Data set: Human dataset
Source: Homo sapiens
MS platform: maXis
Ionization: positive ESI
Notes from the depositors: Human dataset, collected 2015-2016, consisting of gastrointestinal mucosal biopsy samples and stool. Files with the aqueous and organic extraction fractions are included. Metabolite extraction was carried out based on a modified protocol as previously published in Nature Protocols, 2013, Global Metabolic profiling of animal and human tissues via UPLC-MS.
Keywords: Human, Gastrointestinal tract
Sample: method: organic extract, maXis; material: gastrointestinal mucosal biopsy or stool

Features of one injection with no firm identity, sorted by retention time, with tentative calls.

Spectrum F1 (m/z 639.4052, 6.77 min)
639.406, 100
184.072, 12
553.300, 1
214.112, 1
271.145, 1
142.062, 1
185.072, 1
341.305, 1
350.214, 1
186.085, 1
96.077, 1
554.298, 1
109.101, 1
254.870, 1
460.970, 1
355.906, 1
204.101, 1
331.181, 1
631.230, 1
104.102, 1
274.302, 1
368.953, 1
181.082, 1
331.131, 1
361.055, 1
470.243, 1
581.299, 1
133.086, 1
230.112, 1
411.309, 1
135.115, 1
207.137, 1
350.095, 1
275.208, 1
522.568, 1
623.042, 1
Small ions: 133.086 C6H13O3+, 109.101 C8H13+. Formula: undetermined. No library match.

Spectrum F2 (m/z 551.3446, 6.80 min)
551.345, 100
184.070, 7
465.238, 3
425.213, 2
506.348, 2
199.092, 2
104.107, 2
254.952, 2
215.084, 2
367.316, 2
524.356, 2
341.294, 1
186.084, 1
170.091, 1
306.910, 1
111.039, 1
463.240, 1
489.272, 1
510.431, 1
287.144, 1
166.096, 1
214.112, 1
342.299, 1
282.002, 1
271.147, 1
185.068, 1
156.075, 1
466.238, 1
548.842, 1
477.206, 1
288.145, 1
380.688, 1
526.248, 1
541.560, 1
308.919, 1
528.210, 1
Small ions: 170.091 C7H12N3O2+, 104.107 C5H14NO+. Often a marker: 104.107 (choline); isomers are possible. Formula: undetermined. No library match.

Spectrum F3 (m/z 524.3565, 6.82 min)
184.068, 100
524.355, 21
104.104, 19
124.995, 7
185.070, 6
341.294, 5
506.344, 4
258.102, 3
Best ion formula, uncertain: C27H51NNaO7+. Another ion of the same compound would help confirm this. Much of the strong signal is not assigned to this ion.
